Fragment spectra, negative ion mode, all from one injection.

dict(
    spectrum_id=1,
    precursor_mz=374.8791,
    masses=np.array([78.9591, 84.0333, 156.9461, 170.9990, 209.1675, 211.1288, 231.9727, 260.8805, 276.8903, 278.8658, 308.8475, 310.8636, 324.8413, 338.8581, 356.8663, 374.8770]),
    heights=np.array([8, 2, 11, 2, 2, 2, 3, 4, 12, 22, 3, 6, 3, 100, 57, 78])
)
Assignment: Reads as inorganic or metal-containing ion. Observed at 18.1 min. Energy setting: 40.

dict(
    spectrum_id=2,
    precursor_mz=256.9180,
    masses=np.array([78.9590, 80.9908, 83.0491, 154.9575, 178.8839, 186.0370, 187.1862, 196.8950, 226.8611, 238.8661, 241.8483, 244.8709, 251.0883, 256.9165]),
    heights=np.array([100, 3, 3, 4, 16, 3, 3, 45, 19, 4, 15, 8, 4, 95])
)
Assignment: Reads as inorganic or metal-containing ion. Observed at 18.1 min. Energy setting: 40.

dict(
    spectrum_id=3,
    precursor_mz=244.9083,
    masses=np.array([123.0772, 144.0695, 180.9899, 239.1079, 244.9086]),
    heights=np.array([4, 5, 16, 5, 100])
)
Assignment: Tentative composition C8Cl3N2O-. Observed at 18.1 min. Energy setting: 40.

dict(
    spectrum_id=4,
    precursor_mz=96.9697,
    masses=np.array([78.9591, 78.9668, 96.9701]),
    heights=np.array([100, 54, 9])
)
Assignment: Reads as inorganic or metal-containing ion. A better scan would help confirm this. Observed at 18.1 min. Energy setting: 40.

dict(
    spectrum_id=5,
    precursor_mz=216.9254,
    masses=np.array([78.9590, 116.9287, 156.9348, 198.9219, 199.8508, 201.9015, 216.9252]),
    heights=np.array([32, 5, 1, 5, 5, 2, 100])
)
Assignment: Reads as inorganic or metal-containing ion. Observed at 18.1 min. Energy setting: 40.

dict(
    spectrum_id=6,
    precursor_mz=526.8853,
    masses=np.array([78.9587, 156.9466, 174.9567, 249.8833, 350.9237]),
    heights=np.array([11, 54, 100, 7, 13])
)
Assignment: Reads as inorganic or metal-containing ion. Observed at 18.1 min. Energy setting: 40.

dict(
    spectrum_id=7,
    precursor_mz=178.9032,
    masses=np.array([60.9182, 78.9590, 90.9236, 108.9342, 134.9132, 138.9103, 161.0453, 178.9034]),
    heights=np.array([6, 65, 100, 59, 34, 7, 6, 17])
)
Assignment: Reads as inorganic or metal-containing ion. Observed at 18.1 min. Energy setting: 40.

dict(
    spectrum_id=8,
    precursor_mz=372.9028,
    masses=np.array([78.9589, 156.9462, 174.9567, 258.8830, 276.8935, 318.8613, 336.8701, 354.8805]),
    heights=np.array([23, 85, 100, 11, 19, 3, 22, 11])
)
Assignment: Reads as inorganic or metal-containing ion. Observed at 18.2 min. Energy setting: 40.

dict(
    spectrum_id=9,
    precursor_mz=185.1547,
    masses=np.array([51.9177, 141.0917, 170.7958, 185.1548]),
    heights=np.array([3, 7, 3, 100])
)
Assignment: Likely formula C11H22O2 ([M-H]-, ion C11H21O2-). Observed at 18.2 min. Energy setting: 40.
Peak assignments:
m/z 141.0917 C8H13O2- loss of C3H8
m/z 185.1548 precursor

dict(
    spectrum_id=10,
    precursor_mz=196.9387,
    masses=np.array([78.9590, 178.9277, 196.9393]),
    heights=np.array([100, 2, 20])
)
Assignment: Reads as inorganic or metal-containing ion. Observed at 18.2 min. Energy setting: 40.

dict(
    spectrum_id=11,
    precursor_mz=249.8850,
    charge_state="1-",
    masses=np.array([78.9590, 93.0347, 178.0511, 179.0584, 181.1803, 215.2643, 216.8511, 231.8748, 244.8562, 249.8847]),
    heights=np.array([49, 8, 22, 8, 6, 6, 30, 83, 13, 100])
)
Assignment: Reads as inorganic or metal-containing ion. The spectrum may be mixed. Observed at 18.2 min. Energy setting: 40.

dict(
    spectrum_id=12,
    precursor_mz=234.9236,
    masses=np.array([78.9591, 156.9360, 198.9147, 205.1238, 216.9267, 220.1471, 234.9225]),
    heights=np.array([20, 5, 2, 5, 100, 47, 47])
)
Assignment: Reads as inorganic or metal-containing ion. The spectrum may be mixed. Observed at 18.2 min. Energy setting: 40.

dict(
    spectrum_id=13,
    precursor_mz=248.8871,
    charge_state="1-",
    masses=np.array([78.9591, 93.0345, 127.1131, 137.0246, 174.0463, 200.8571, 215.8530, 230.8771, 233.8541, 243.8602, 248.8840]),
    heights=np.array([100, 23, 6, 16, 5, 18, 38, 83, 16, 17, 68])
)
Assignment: Reads as inorganic or metal-containing ion. Observed at 18.2 min. Energy setting: 40.

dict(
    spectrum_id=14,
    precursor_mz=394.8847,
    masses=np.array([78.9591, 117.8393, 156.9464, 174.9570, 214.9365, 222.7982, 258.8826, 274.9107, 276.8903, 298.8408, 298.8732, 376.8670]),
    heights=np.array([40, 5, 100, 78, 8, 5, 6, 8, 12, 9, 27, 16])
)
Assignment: Reads as inorganic or metal-containing ion. Observed at 18.2 min. Energy setting: 40.

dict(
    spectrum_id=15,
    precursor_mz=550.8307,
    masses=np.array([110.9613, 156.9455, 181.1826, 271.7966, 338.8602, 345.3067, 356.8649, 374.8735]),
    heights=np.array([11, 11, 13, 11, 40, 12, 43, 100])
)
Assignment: Reads as inorganic or metal-containing ion. The spectrum may be mixed. Observed at 18.2 min. Energy setting: 40.

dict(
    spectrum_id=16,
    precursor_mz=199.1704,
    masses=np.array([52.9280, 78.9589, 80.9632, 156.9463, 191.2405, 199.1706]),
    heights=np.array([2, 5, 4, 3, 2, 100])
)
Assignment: The ion is C12H23O2-. Observed at 18.2 min. Energy setting: 40.

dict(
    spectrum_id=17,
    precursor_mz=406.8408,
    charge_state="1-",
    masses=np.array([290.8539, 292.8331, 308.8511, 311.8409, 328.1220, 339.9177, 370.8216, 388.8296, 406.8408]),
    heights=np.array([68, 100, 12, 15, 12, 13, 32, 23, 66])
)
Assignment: Reads as inorganic or metal-containing ion. Observed at 18.2 min. Energy setting: 40.

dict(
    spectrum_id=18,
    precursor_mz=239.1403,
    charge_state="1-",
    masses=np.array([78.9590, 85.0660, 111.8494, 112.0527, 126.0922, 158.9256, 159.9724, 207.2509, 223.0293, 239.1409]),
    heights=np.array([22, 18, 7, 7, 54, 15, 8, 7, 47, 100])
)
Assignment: Tentative composition C12H19N2O3-. Observed at 18.2 min. Energy setting: 40.

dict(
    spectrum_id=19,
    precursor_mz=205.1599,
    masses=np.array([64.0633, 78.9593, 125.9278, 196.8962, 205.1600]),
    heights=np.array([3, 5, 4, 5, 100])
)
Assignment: Tentative composition C14H21O-. Observed at 18.2 min. Energy setting: 40.

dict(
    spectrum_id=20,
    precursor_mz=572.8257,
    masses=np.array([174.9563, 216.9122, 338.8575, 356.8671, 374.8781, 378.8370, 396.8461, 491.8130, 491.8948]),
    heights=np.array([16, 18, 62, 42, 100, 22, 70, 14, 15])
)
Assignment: Reads as inorganic or metal-containing ion. Observed at 18.2 min. Energy setting: 40.

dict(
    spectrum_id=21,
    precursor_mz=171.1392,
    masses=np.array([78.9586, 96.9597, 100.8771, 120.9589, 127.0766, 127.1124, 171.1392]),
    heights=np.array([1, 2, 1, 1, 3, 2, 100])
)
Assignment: Likely formula C10H20O2 ([M-H]-, ion C10H19O2-). Observed at 18.2 min. Energy setting: 40.

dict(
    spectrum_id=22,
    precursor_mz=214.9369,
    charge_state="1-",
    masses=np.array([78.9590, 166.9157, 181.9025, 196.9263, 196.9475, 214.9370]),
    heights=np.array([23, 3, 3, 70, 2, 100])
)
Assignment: Reads as inorganic or metal-containing ion. Observed at 18.2 min. Energy setting: 40.

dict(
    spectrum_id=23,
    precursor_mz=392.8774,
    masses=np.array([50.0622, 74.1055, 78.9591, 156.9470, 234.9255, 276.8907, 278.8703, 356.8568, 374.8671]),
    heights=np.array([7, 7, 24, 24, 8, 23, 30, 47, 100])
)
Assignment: Reads as inorganic or metal-containing ion. Observed at 18.2 min. Energy setting: 40.

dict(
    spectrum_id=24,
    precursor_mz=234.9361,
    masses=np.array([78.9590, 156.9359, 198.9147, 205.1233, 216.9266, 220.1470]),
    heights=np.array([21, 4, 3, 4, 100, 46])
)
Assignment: Reads as inorganic or metal-containing ion. Observed at 18.2 min. Energy setting: 40.

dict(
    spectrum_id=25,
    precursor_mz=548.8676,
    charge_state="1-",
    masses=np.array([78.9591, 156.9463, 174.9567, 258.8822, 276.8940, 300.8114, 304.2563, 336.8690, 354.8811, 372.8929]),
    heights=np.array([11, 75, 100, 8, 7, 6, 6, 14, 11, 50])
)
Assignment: Reads as inorganic or metal-containing ion. Observed at 18.2 min. Energy setting: 40.

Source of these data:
Acquired on: Thermo Q Exactive HF-X Orbitrap
Study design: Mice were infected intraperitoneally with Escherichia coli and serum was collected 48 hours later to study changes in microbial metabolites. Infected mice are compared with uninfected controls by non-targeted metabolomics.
Sample metadata: method: negative ion data-dependent MS/MS; run type: pooled QC; chromatography: HILIC; SeQuant ZIC- pHILIC (150 x 2.1mm,5um); material: Blood (serum)
Study: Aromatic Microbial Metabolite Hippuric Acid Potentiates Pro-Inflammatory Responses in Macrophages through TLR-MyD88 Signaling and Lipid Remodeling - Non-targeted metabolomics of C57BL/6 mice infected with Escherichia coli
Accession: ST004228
